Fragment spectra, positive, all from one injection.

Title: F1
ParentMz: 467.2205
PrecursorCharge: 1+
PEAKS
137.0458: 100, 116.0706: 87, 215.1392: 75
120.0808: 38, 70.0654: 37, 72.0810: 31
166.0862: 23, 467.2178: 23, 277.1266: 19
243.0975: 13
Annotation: Low-mass fragments fit 137.0458 C5H5N4O+, 120.0808 C8H10N+, 116.0706 C5H10NO2+, 72.0810 C4H10N+, 70.0654 C4H8N+. RT = 0.5 min

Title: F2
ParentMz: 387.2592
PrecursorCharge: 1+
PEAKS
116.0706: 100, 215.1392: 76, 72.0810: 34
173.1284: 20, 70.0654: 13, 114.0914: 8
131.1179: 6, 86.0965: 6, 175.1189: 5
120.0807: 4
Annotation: Low-mass fragments fit 173.1284 C8H17N2O2+, 131.1179 C6H15N2O+, 116.0706 C5H10NO2+, 114.0914 C6H12NO+, 86.0965 C5H12N+, 72.0810 C4H10N+, 70.0654 C4H8N+. Candidate ion formulas, none certain: C18H35N4O5+, score 0.24. RT = 0.5 min

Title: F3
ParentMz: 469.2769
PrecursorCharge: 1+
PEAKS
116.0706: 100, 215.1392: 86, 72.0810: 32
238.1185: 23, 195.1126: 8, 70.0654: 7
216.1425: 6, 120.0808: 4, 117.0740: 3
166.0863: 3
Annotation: Low-mass fragments fit 116.0706 C5H10NO2+, 72.0810 C4H10N+, 70.0654 C4H8N+. RT = 0.5 min

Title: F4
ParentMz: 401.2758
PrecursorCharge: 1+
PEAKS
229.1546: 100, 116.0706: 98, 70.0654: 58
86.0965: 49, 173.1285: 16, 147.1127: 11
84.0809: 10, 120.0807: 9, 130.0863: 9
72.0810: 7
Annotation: Low-mass fragments fit 173.1285 C8H17N2O2+, 147.1127 C6H15N2O2+, 130.0863 C6H12NO2+, 120.0807 C8H10N+, 116.0706 C5H10NO2+, 86.0965 C5H12N+, 84.0809 C5H10N+, 72.0810 C4H10N+, 70.0654 C4H8N+. Candidate ion formulas, none certain: C19H37N4O5+, score 0.37. RT = 0.5 min

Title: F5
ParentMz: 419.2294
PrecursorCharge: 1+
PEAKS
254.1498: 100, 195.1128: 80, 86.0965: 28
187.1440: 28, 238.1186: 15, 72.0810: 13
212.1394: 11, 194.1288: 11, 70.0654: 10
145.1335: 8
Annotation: Low-mass fragments fit 145.1335 C7H17N2O+, 86.0965 C5H12N+, 72.0810 C4H10N+, 70.0654 C4H8N+. RT = 0.6 min

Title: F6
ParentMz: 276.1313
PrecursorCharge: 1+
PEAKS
276.1328: 100 = precursor, 86.0965: 11 = C5H12N+, 132.1019: 5 = C6H14NO2+
84.0809: 4 = C5H10N+, 217.1051: 3, 117.0660: 3 = C4H9N2O2+
60.0448: 3 = C2H6NO+, 72.0810: 3 = C4H10N+, 145.0606: 3 = C5H9N2O3+
70.0655: 2 = C4H8N+
Annotation: C12H19N3NaO3+; most likely C12H19N3O3 as [M+Na]+. No structure assigned. Class: Carboxylic acids and derivatives. This ion alone may not settle the call. (p = 0.89). RT = 0.6 min

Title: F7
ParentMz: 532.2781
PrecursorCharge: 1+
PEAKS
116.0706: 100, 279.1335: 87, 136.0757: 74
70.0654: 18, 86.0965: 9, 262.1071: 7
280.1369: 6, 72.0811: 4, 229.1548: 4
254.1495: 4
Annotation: Low-mass fragments fit 136.0757 C8H10NO+, 116.0706 C5H10NO2+, 86.0965 C5H12N+, 70.0654 C4H8N+. RT = 0.6 min

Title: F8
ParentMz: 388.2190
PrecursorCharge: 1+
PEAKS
86.0965: 100 = C5H12N+, 70.0654: 52 = C4H8N+, 84.0809: 37 = C5H10N+
129.1022: 34 = C6H13N2O+, 72.0810: 28 = C4H10N+, 84.0445: 25 = C4H6NO+
89.0597: 24 = C4H9O2+, 203.1025: 22 = C8H15N2O4+, 187.1440: 21 = C9H19N2O2+
129.0659: 19 = C5H9N2O2+
Annotation: Best ion formula, uncertain: C16H30N5O6+. (p = 0.56). RT = 0.7 min

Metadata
Source: Homo sapiens
Acquired on: Q Exactive
Study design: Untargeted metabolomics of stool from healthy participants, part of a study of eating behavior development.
Extract: ethanol-water (9:1)
Method: C18 RP-UHPLC, Q Exactive, positive mode
Material: stool
Clinical group: healthy
Data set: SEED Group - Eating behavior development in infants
Tags: Metabolomics
